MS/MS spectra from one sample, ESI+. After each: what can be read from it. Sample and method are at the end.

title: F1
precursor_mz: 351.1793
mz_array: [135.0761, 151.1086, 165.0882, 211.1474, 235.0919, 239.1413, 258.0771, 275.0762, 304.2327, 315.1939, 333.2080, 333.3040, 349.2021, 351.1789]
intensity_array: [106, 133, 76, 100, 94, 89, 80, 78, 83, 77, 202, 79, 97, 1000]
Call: Tentative composition C19H27O6+. This spectrum alone may not be enough to confirm it. It comes off at 3.3 min.

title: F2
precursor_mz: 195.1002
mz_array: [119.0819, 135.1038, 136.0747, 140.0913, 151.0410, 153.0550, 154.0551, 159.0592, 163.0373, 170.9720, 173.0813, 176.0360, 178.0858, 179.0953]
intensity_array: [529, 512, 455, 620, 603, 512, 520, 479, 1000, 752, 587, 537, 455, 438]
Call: Tentative composition C9H16NaO3+. Another ion of the same compound would help confirm this. Some main peaks are unassigned, so the spectrum may be mixed. It comes off at 1.3 min.

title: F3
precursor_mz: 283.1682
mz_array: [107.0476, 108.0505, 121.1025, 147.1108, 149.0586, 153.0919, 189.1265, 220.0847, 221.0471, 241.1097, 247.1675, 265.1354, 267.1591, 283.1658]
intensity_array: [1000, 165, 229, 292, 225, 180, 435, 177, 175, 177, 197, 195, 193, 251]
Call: Tentative composition C19H23O2+. A better scan would help confirm this. Some main peaks are unassigned, so the spectrum may be mixed. It comes off at 3.8 min.

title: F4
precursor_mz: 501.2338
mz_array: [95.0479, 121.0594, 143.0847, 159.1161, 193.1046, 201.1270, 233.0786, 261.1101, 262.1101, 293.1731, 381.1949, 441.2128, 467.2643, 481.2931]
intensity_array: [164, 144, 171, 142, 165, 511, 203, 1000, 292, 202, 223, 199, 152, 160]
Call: Tentative composition C24H37O11+. Another ion of the same compound would help confirm this. It comes off at 4.6 min.

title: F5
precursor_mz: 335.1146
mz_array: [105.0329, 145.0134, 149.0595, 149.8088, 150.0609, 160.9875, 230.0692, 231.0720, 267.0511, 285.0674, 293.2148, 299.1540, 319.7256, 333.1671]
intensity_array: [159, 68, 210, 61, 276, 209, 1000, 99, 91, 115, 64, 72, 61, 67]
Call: Fragments with one fitting formula: 145.0134 C5H5O5+. No formula scored well. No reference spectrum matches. It comes off at 3.3 min.

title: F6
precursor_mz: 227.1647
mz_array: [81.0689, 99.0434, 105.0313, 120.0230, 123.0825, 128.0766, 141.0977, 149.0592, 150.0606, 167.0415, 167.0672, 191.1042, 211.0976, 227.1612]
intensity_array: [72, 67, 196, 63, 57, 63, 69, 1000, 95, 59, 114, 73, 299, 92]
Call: Tentative composition C13H23O3+. Some main peaks are unassigned, so the spectrum may be mixed. It comes off at 1.0 min.

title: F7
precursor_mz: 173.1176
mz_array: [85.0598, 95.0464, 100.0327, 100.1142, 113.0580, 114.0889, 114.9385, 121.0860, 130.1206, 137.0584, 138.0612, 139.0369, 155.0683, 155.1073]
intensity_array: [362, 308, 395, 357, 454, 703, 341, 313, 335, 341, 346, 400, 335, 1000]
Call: Tentative composition C9H17O3+. Some main peaks are unassigned, so the spectrum may be mixed. It comes off at 1.3 min.

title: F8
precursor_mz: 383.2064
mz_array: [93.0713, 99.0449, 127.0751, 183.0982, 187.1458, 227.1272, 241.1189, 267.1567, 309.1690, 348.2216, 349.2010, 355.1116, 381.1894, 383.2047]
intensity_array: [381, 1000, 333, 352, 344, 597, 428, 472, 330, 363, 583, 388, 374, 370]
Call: Fragments with one fitting formula: 127.0751 C7H11O2+. No formula scored well. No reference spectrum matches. It comes off at 3.9 min.

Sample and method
Sample origin: Homo sapiens
Acquired on: maXis
Preparation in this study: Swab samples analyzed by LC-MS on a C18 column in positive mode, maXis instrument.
Method: C18 column, positive mode, maXis
Material: skin swab, eye
Project: Surferbiome London
Tags: surferbiome, american gut
